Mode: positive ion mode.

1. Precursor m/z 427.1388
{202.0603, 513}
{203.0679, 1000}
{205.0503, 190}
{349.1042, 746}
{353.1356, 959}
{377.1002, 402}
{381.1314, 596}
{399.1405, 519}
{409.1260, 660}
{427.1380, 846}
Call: Likely metal adduct ion. Retention time: 4.1 min.

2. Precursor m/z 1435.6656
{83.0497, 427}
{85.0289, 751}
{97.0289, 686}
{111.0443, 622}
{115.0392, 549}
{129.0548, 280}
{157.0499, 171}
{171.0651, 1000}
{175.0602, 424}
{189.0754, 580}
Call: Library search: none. No formula scored well. Low-mass fragments fit 157.0499 C7H9O4+, 129.0548 C6H9O3+, 115.0392 C5H7O3+, 111.0443 C6H7O2+, 97.0289 C5H5O2+, 85.0289 C4H5O2+, 83.0497 C5H7O+. Retention time: 4.1 min.

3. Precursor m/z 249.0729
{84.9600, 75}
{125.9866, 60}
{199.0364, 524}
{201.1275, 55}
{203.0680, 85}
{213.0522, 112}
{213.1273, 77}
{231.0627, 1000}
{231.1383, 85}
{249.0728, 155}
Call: Tentatively Genipin, COC(=O)C1=COC(O)C2C(CO)=CCC12 (C11H14O5, [M+Na]+). This scan alone may not settle the call. Retention time: 4.2 min.
Ranked candidates for C11H14O5 [M+Na]+: Genipin, COC(=O)C1=COC(O)C2C(CO)=CCC12, p=0.55 | COC(=O)C1=C2CCC(C)=C2C(O)OC1O, p=0.03 | not listed, p=0.42
Annotated peaks: 249.0728 = C11H14NaO5+ (precursor) | 231.0627 = C11H12NaO4+ | 203.0680 = C10H12NaO3+

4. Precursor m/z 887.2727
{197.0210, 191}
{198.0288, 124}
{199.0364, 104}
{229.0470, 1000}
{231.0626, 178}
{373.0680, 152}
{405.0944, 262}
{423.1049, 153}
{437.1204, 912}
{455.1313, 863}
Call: Tentative composition C44H48NaO18+. Retention time: 4.2 min.
Annotated peaks: 455.1313 = C22H24NaO9+ | 437.1204 = C22H22NaO8+ | 423.1049 = C21H20NaO8+ | 405.0944 = C21H18NaO7+ | 373.0680 = C20H14NaO6+ | 231.0626 = C11H12NaO4+ | 229.0470 = C11H10NaO4+ | 199.0364 = C10H8NaO3+ | 198.0288 = C10H7NaO3+• | 197.0210 = C10H6NaO3+

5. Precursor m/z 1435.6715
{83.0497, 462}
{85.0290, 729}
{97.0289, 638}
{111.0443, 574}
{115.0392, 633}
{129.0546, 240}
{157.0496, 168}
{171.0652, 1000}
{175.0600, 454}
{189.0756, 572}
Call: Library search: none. No formula scored well. Low-mass fragments fit 157.0496 C7H9O4+, 129.0546 C6H9O3+, 115.0392 C5H7O3+, 111.0443 C6H7O2+, 97.0289 C5H5O2+, 85.0290 C4H5O2+, 83.0497 C5H7O+. Retention time: 4.1 min.

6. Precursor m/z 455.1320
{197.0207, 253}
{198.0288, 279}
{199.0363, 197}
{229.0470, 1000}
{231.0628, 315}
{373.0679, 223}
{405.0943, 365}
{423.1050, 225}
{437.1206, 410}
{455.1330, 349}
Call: Tentative composition C22H24NaO9+. Retention time: 4.0 min.
Annotated peaks: 455.1330 = C22H24NaO9+ (precursor) | 437.1206 = C22H22NaO8+ | 423.1050 = C21H20NaO8+ | 231.0628 = C11H12NaO4+ | 229.0470 = C11H10NaO4+ | 199.0363 = C10H8NaO3+ | 198.0288 = C10H7NaO3+• | 197.0207 = C10H6NaO3+

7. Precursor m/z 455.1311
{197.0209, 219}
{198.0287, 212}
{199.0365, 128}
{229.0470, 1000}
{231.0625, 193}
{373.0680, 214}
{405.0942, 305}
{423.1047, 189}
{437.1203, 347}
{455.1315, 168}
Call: Tentative composition C22H24NaO9+. Retention time: 4.2 min.
Annotated peaks: 455.1315 = C22H24NaO9+ (precursor) | 437.1203 = C22H22NaO8+ | 423.1047 = C21H20NaO8+ | 231.0625 = C11H12NaO4+ | 229.0470 = C11H10NaO4+ | 199.0365 = C10H8NaO3+ | 198.0287 = C10H7NaO3+• | 197.0209 = C10H6NaO3+

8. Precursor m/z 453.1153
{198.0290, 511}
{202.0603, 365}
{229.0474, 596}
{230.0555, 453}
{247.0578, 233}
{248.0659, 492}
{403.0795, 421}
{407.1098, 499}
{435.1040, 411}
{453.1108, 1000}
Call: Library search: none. Ranked ion formulas (unconfirmed): C22H22NaO9+ (83% of fragment height). Top candidate: [M+Na]+ of C22H22O9. If C22H22NaO9+: peaks explained: 407.1098 C21H20NaO7+, 247.0578 C11H12NaO5+, 229.0474 C11H10NaO4+. Mass differences fit CH2O2 to 407.1098. Retention time: 4.3 min.

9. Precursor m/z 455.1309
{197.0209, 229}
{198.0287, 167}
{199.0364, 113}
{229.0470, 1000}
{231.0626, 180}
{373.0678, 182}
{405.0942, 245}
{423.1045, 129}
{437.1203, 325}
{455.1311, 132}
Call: Tentative composition C22H24NaO9+. Retention time: 4.3 min.
Annotated peaks: 455.1311 = C22H24NaO9+ (precursor) | 437.1203 = C22H22NaO8+ | 423.1045 = C21H20NaO8+ | 231.0626 = C11H12NaO4+ | 229.0470 = C11H10NaO4+ | 199.0364 = C10H8NaO3+ | 198.0287 = C10H7NaO3+• | 197.0209 = C10H6NaO3+

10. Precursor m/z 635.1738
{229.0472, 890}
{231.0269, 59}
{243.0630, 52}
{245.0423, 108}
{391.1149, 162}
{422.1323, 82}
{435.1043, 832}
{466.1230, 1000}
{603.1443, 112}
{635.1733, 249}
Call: Tentative composition C31H32NaO13+. Another ion of the same compound would help confirm this. Retention time: 4.4 min.
Annotated peaks: 635.1733 = C31H32NaO13+ (precursor) | 466.1230 = C23H23NaO9+• | 391.1149 = C21H20NaO6+ | 245.0423 = C11H10NaO5+ | 243.0630 = C12H12NaO4+ | 231.0269 = C10H8NaO5+ | 229.0472 = C11H10NaO4+

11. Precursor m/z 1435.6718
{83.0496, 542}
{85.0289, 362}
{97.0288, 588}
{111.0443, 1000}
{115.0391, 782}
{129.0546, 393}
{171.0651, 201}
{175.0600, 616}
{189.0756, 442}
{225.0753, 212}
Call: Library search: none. No formula scored well. Low-mass fragments fit 129.0546 C6H9O3+, 115.0391 C5H7O3+, 111.0443 C6H7O2+, 97.0288 C5H5O2+, 85.0289 C4H5O2+, 83.0496 C5H7O+. Retention time: 4.0 min.

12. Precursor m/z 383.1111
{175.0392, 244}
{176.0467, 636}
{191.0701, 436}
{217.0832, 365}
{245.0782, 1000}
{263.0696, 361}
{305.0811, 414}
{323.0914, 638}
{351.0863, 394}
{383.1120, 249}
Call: Tentative composition C21H19O7+. This scan alone may not settle the call. Retention time: 4.3 min.
Annotated peaks: 383.1120 = C21H19O7+ (precursor) | 351.0863 = C20H15O6+ | 323.0914 = C19H15O5+ | 305.0811 = C19H13O4+ | 191.0701 = C11H11O3+ | 176.0467 = C10H8O3+• | 175.0392 = C10H7O3+

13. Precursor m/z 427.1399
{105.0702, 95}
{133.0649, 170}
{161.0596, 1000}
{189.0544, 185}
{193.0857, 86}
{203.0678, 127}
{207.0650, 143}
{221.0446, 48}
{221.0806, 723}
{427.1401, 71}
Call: Tentative composition C23H23O8+. This scan alone may not settle the call. Retention time: 4.3 min.
Annotated peaks: 427.1401 = C23H23O8+ (precursor) | 221.0806 = C12H13O4+ | 221.0446 = C11H9O5+ | 207.0650 = C11H11O4+ | 193.0857 = C11H13O3+ | 189.0544 = C11H9O3+ | 161.0596 = C10H9O2+ | 133.0649 = C9H9O+ | 105.0702 = C8H9+

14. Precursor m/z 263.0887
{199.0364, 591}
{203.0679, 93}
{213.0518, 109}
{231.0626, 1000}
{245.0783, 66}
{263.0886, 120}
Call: Tentative composition C12H16NaO5+. May be an in-source fragment. Retention time: 4.0 min.
Annotated peaks: 263.0886 = C12H16NaO5+ (precursor) | 245.0783 = C12H14NaO4+ | 231.0626 = C11H12NaO4+ | 203.0679 = C10H12NaO3+

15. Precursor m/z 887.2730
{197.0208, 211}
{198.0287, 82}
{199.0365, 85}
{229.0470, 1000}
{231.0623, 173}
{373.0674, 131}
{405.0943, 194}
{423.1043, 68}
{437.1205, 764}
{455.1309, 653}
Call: Tentative composition C44H48NaO18+. Retention time: 4.4 min.
Annotated peaks: 455.1309 = C22H24NaO9+ | 437.1205 = C22H22NaO8+ | 405.0943 = C21H18NaO7+ | 231.0623 = C11H12NaO4+ | 229.0470 = C11H10NaO4+ | 199.0365 = C10H8NaO3+ | 197.0208 = C10H6NaO3+

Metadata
Species: Stachytarpheta cayennensis
MS platform: Q Exactive
Sample metadata: material: plant; latitude and longitude as deposited: 21.63 N, 158.04 W; method: C18 reverse phase, positive mode, Q Exactive; extract: methanol-water (4:1)
Title: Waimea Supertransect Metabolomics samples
